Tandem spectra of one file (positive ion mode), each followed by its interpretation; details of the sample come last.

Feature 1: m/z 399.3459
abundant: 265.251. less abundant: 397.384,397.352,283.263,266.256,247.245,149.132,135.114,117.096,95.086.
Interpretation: Tentative composition C24H47O4+. Retention 8.3 min.

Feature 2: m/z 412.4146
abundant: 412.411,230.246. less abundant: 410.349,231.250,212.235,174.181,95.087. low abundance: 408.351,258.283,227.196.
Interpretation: Tentative composition C26H54NO2+. Retention 8.9 min.

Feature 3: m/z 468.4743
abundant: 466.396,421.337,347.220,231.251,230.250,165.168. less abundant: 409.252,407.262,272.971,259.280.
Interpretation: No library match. No formula scored well. Retention 10.1 min.

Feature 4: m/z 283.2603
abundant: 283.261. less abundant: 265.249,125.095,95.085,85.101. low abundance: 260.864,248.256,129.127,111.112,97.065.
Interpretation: Composition C18H35O2+; not identified further. This scan alone may not settle the call. Retention 8.0 min.

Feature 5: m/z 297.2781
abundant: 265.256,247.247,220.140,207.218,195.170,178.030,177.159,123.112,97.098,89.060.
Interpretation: Tentative composition C19H37O2+. Some main peaks are unassigned, so the spectrum may be mixed. Retention 8.6 min.

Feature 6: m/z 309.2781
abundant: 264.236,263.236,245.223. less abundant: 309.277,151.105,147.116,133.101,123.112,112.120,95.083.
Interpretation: Probably FA 18:2 ethyl ester, C20H36O2, as [M+H]+. Retention 8.4 min.

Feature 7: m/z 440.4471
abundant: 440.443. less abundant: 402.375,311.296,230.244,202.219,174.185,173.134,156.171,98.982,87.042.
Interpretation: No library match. No formula scored well. Low-mass fragments fit 174.185 C10H24NO+, 87.042 C4H7O2+. Retention 9.5 min.

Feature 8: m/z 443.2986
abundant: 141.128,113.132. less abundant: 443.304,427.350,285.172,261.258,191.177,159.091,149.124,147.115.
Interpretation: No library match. No formula scored well. Low-mass fragments fit 147.115 C11H15+, 113.132 C8H17+. Retention 7.5 min.

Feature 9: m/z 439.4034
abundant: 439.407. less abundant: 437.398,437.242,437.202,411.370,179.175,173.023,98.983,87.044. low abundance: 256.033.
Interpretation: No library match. No formula scored well. Neutral losses: C2H4 to 411.370. Low-mass fragments fit 87.044 C4H7O2+. Retention 10.0 min.

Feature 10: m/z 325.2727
abundant: 279.230 [C18H31O2+]. less abundant: 325.273 [precursor],280.235,261.221 [C18H29O+],233.223 [C17H29+],151.146 [C11H19+],111.081. low abundance: 111.114,95.084 [C7H11+],81.067.
Interpretation: Tentative composition C20H37O3+. Retention 7.5 min.

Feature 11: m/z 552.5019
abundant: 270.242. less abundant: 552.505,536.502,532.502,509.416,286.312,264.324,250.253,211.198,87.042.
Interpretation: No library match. No formula scored well. Retention 9.6 min.

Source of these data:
Organism: Homo sapiens
Mass spectrometer: maXis impact HD
Study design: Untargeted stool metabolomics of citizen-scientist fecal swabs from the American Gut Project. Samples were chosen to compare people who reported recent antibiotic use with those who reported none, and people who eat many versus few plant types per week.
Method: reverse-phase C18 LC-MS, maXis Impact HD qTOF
Extract: 90% ethanol-water
Material: stool (fecal swab)
Project: American Gut Phase 1 - Metabolomics
